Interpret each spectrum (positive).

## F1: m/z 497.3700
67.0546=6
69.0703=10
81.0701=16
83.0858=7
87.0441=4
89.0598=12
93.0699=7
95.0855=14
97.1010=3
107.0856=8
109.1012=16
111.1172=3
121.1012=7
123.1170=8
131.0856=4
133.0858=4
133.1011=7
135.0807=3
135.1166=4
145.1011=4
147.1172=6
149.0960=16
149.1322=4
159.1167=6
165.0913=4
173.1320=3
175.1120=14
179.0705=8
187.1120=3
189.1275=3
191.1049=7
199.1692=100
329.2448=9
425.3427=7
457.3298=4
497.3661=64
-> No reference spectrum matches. Ranked ion formulas (unconfirmed): C26H49N4O5+ 0.09. Fragments with one fitting formula: 159.1167 C12H15+, 147.1172 C11H15+, 133.1011 C10H13+, 123.1170 C9H15+, 121.1012 C9H13+, 109.1012 C8H13+, 107.0856 C8H11+, 95.0855 C7H11+, 93.0699 C7H9+, 89.0598 C4H9O2+, 83.0858 C6H11+, 81.0701 C6H9+, 69.0703 C5H9+, 67.0546 C5H7+. Retention 304 s.

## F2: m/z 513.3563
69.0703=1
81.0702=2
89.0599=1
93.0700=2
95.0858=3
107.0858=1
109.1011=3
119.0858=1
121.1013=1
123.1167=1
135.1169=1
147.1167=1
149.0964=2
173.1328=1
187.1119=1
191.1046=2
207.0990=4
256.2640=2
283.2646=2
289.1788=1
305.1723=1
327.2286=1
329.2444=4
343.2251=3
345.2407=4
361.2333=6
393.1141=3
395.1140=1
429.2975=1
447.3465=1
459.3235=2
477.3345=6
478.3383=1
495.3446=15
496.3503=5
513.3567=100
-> Tentative composition C32H49O5+. A better scan would help confirm this. Retention 306 s.
Peak assignments: 69.0703 C5H9+; 81.0702 C6H9+; 93.0700 C7H9+; 95.0858 C7H11+; 107.0858 C8H11+; 109.1011 C8H13+; 119.0858 C9H11+; 121.1013 C9H13+; 123.1167 C9H15+; 135.1169 C10H15+; 147.1167 C11H15+; 149.0964 C10H13O+; 173.1328 C13H17+; 187.1119 C13H15O+; 283.2646 C18H35O2+; 289.1788 C18H25O3+; 343.2251 C22H31O3+; 345.2407 C22H33O3+; 429.2975 C27H41O4+; 447.3465 C28H47O4+; 459.3235 C32H43O2+; 477.3345 C32H45O3+; 495.3446 C32H47O4+; 513.3567 C32H49O5+ (precursor)
Structure candidates for C32H48O5 [M+H]+, most likely first: AKBA, CC(=O)OC1CCC2(C)C(CCC3(C)C2C(=O)C=C2C4C(C)C(C)CCC4(C)CCC23C)C1(C)C(=O)O (0.25); none of these (0.75)

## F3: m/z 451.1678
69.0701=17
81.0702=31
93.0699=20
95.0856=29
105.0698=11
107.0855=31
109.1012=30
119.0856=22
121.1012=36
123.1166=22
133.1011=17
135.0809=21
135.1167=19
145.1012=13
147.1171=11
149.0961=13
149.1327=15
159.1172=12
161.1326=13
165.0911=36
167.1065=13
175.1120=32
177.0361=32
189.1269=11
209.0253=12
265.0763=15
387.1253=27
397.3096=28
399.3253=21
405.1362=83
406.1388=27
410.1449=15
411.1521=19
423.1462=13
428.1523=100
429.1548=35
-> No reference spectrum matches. No confident formula. Fragments with one fitting formula: 161.1326 C12H17+, 159.1172 C12H15+, 149.1327 C11H17+, 147.1171 C11H15+, 145.1012 C11H13+, 135.1167 C10H15+, 133.1011 C10H13+, 123.1166 C9H15+, 121.1012 C9H13+, 119.0856 C9H11+, 109.1012 C8H13+, 107.0855 C8H11+, 105.0698 C8H9+, 95.0856 C7H11+, 93.0699 C7H9+, 81.0702 C6H9+, 69.0701 C5H9+. Retention 307 s.

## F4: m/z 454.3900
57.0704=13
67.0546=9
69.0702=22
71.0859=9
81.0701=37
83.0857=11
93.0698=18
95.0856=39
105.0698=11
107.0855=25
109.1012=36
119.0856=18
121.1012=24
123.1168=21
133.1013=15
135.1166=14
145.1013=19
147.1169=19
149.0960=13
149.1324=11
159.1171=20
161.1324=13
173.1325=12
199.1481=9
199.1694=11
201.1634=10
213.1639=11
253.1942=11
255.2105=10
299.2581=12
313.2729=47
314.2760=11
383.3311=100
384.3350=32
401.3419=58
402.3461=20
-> [M+NH4]+ of C27H48O4; a weak lead is 5beta-cholestane-3alpha,7alpha,12alpha,26-tetrol, CC(CO)CCCC(C)C1CCC2C3C(O)CC4CC(O)CCC4(C)C3CC(O)C12C or something close to it. Retention 305 s.
Peak assignments: 57.0704 C4H9+; 67.0546 C5H7+; 69.0702 C5H9+; 71.0859 C5H11+; 81.0701 C6H9+; 83.0857 C6H11+; 93.0698 C7H9+; 95.0856 C7H11+; 105.0698 C8H9+; 107.0855 C8H11+; 109.1012 C8H13+; 119.0856 C9H11+; 121.1012 C9H13+; 123.1168 C9H15+; 133.1013 C10H13+; 135.1166 C10H15+; 145.1013 C11H13+; 147.1169 C11H15+; 149.0960 C10H13O+; 149.1324 C11H17+; 159.1171 C12H15+; 161.1324 C12H17+; 173.1325 C13H17+; 199.1481 C15H19+; 199.1694 C12H23O2+; 201.1634 C15H21+; 213.1639 C16H21+; 299.2581 C18H35O3+; 313.2729 C19H37O3+; 383.3311 C27H43O+; 401.3419 C27H45O2+
Structure candidates for C27H48O4 [M+NH4]+, most likely first: 5beta-cholestane-3alpha,7alpha,12alpha,26-tetrol, CC(CO)CCCC(C)C1CCC2C3C(O)CC4CC(O)CCC4(C)C3CC(O)C12C (0.11); none of these (0.89)

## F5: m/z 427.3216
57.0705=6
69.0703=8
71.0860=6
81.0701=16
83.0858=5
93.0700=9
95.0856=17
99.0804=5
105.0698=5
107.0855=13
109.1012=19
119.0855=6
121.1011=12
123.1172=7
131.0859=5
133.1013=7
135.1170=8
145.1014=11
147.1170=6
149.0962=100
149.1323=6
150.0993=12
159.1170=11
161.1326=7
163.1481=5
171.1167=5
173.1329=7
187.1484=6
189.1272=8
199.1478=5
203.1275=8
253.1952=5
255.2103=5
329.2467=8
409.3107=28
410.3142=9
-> Ion formula C28H43O3+; adduct and structure open. A better scan would help confirm this. Retention 305 s.
Peak assignments: 57.0705 C4H9+; 69.0703 C5H9+; 71.0860 C5H11+; 81.0701 C6H9+; 83.0858 C6H11+; 93.0700 C7H9+; 95.0856 C7H11+; 99.0804 C6H11O+; 105.0698 C8H9+; 107.0855 C8H11+; 109.1012 C8H13+; 119.0855 C9H11+; 121.1011 C9H13+; 123.1172 C9H15+; 131.0859 C10H11+; 133.1013 C10H13+; 135.1170 C10H15+; 145.1014 C11H13+; 147.1170 C11H15+; 149.0962 C10H13O+; 149.1323 C11H17+; 159.1170 C12H15+; 161.1326 C12H17+; 163.1481 C12H19+; 171.1167 C13H15+; 173.1329 C13H17+; 187.1484 C14H19+; 189.1272 C13H17O+; 199.1478 C15H19+; 253.1952 C19H25+; 255.2103 C19H27+; 329.2467 C22H33O2+; 409.3107 C28H41O2+

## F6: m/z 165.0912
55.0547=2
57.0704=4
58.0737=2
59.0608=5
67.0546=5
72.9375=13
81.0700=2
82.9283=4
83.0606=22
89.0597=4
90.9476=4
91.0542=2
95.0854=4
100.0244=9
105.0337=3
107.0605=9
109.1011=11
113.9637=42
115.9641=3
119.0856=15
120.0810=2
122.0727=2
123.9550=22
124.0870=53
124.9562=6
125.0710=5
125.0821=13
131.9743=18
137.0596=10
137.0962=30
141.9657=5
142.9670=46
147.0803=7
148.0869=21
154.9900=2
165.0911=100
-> Tentative composition C10H13O2+. Retention 309 s.

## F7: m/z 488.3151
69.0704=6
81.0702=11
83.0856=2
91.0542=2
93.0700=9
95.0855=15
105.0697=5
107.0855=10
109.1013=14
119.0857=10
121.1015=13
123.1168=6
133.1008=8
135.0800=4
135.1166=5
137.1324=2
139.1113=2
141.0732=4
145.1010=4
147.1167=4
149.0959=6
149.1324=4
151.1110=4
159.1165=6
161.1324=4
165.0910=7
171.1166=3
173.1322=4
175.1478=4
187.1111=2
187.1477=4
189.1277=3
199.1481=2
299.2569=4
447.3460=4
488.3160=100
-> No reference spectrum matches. Ranked ion formulas (unconfirmed): C32H42NO3+ 0.30. Fragments with one fitting formula: 173.1322 C13H17+, 171.1166 C13H15+, 161.1324 C12H17+, 159.1165 C12H15+, 149.1324 C11H17+, 147.1167 C11H15+, 145.1010 C11H13+, 137.1324 C10H17+, 135.1166 C10H15+, 133.1008 C10H13+, 123.1168 C9H15+, 121.1015 C9H13+, 119.0857 C9H11+, 109.1013 C8H13+, 107.0855 C8H11+, 105.0697 C8H9+, 95.0855 C7H11+, 93.0700 C7H9+, 91.0542 C7H7+, 83.0856 C6H11+, 81.0702 C6H9+, 69.0704 C5H9+. Retention 304 s.

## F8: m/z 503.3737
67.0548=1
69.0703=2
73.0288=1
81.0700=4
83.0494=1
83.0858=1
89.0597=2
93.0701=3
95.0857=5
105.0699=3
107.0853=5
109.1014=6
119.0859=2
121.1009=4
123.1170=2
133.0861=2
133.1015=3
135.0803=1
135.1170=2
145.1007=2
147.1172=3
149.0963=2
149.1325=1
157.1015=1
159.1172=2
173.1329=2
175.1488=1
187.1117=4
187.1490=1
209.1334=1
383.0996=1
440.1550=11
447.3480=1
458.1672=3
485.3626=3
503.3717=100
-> C31H51O5+; most likely C31H50O5 as [M+H]+. No structure assigned. A better scan would help confirm this. Retention 305 s.
Peak assignments: 67.0548 C5H7+; 69.0703 C5H9+; 73.0288 C3H5O2+; 81.0700 C6H9+; 83.0494 C5H7O+; 83.0858 C6H11+; 93.0701 C7H9+; 95.0857 C7H11+; 105.0699 C8H9+; 107.0853 C8H11+; 109.1014 C8H13+; 119.0859 C9H11+; 121.1009 C9H13+; 123.1170 C9H15+; 133.1015 C10H13+; 135.0803 C9H11O+; 135.1170 C10H15+; 145.1007 C11H13+; 147.1172 C11H15+; 149.0963 C10H13O+; 149.1325 C11H17+; 157.1015 C12H13+; 159.1172 C12H15+; 173.1329 C13H17+; 175.1488 C13H19+; 187.1117 C13H15O+; 187.1490 C14H19+; 209.1334 C16H17+; 447.3480 C28H47O4+; 485.3626 C31H49O4+; 503.3717 C31H51O5+ (precursor)

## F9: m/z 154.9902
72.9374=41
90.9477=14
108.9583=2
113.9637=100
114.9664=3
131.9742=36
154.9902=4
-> Likely inorganic or metal-containing ion. Retention 306 s.

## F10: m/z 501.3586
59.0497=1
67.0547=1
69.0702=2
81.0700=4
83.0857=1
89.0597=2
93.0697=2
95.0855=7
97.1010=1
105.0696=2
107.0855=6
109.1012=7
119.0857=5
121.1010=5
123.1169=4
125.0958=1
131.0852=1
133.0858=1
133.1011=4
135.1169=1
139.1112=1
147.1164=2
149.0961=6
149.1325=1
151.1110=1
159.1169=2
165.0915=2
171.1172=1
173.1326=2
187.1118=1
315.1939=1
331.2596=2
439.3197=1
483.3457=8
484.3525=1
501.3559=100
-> Tentative composition C31H49O5+. A better scan would help confirm this. Retention 307 s.
Peak assignments: 59.0497 C3H7O+; 67.0547 C5H7+; 69.0702 C5H9+; 81.0700 C6H9+; 83.0857 C6H11+; 93.0697 C7H9+; 95.0855 C7H11+; 97.1010 C7H13+; 105.0696 C8H9+; 107.0855 C8H11+; 109.1012 C8H13+; 119.0857 C9H11+; 121.1010 C9H13+; 123.1169 C9H15+; 125.0958 C8H13O+; 131.0852 C10H11+; 133.1011 C10H13+; 135.1169 C10H15+; 139.1112 C9H15O+; 147.1164 C11H15+; 149.0961 C10H13O+; 149.1325 C11H17+; 151.1110 C10H15O+; 159.1169 C12H15+; 165.0915 C10H13O2+; 171.1172 C13H15+; 173.1326 C13H17+; 187.1118 C13H15O+; 315.1939 C20H27O3+; 439.3197 C29H43O3+; 483.3457 C31H47O4+; 484.3525 C31H48O4+•; 501.3559 C31H49O5+ (precursor)

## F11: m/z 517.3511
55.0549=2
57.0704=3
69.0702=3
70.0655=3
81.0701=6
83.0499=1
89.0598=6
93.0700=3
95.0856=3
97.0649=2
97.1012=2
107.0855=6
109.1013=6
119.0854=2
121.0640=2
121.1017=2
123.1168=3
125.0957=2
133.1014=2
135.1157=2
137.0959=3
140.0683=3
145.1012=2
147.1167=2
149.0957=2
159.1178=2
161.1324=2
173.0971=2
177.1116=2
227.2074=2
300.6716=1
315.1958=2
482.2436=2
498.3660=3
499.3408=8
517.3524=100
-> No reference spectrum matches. Ranked ion formulas (unconfirmed): C26H49N2O8+ 0.16. Neutral losses: H2O to 499.3408. Fragments with one fitting formula: 161.1324 C12H17+, 159.1178 C12H15+, 147.1167 C11H15+, 145.1012 C11H13+, 133.1014 C10H13+, 123.1168 C9H15+, 121.1017 C9H13+, 119.0854 C9H11+, 109.1013 C8H13+, 107.0855 C8H11+, 97.1012 C7H13+, 95.0856 C7H11+, 93.0700 C7H9+, 89.0598 C4H9O2+, 83.0499 C5H7O+, 81.0701 C6H9+, 70.0655 C4H8N+, 69.0702 C5H9+, 57.0704 C4H9+, 55.0549 C4H7+. Retention 305 s.

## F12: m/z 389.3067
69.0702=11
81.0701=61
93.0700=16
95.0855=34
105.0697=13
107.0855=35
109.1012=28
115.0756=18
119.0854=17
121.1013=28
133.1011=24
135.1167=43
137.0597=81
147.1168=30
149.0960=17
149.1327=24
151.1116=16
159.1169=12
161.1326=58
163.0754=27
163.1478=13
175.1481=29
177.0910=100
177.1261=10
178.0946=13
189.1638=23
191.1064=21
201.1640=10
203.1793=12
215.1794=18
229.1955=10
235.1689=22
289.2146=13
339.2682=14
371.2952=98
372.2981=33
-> Ion formula C25H41O3+; adduct and structure open. Class: Steroids and steroid derivatives. A better scan would help confirm this. Retention 307 s.
Peak assignments: 69.0702 C5H9+; 81.0701 C6H9+; 93.0700 C7H9+; 95.0855 C7H11+; 105.0697 C8H9+; 107.0855 C8H11+; 109.1012 C8H13+; 115.0756 C6H11O2+; 119.0854 C9H11+; 121.1013 C9H13+; 133.1011 C10H13+; 135.1167 C10H15+; 137.0597 C8H9O2+; 147.1168 C11H15+; 149.0960 C10H13O+; 149.1327 C11H17+; 151.1116 C10H15O+; 159.1169 C12H15+; 161.1326 C12H17+; 163.0754 C10H11O2+; 163.1478 C12H19+; 175.1481 C13H19+; 177.0910 C11H13O2+; 189.1638 C14H21+; 191.1064 C12H15O2+; 201.1640 C15H21+; 203.1793 C15H23+; 215.1794 C16H23+; 229.1955 C17H25+; 235.1689 C15H23O2+; 289.2146 C19H29O2+; 339.2682 C24H35O+; 371.2952 C25H39O2+

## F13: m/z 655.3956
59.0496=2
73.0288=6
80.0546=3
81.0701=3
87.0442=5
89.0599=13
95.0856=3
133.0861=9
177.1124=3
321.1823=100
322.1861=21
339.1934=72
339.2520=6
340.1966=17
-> Tentative composition C40H56NaO6+. Retention 303 s.
Peak assignments: 73.0288 C3H5O2+; 87.0442 C4H7O2+; 321.1823 C20H26NaO2+

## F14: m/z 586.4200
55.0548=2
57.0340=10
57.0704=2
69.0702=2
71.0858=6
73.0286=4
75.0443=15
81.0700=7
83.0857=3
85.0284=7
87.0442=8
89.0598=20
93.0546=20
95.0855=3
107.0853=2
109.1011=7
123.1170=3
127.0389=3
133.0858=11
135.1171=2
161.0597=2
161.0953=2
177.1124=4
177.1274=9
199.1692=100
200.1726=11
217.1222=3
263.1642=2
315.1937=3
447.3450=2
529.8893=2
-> Tentative composition C28H60NO11+. A better scan would help confirm this. Retention 305 s.
Peak assignments: 57.0340 C3H5O+; 71.0858 C5H11+; 75.0443 C3H7O2+; 81.0700 C6H9+; 85.0284 C4H5O2+; 87.0442 C4H7O2+; 89.0598 C4H9O2+; 93.0546 C3H9O3+; 109.1011 C8H13+; 133.0858 C6H13O3+; 177.1274 C12H17O+; 199.1692 C12H23O2+

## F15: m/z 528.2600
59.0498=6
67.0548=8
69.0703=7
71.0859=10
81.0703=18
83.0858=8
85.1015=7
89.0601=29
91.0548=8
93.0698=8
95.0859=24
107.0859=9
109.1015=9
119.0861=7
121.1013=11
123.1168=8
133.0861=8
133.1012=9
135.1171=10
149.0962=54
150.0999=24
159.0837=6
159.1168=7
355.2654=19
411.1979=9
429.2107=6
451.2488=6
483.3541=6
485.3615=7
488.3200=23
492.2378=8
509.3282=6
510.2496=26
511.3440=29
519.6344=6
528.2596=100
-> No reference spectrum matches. No confident formula. Neutral losses: H2O to 510.2496, 2 H2O to 492.2378. Fragments with one fitting formula: 159.1168 C12H15+, 135.1171 C10H15+, 133.1012 C10H13+, 123.1168 C9H15+, 121.1013 C9H13+, 119.0861 C9H11+, 109.1015 C8H13+, 107.0859 C8H11+, 95.0859 C7H11+, 93.0698 C7H9+, 91.0548 C7H7+, 89.0601 C4H9O2+, 85.1015 C6H13+, 83.0858 C6H11+, 81.0703 C6H9+, 71.0859 C5H11+, 69.0703 C5H9+, 67.0548 C5H7+, 59.0498 C3H7O+. Retention 304 s.

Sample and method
Species: Rattus norvegicus
Instrument: Q Exactive
Study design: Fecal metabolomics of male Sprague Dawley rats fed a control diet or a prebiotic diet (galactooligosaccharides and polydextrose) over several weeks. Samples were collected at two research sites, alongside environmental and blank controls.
This injection: material: feces
Project: ONR RatStudy
Repository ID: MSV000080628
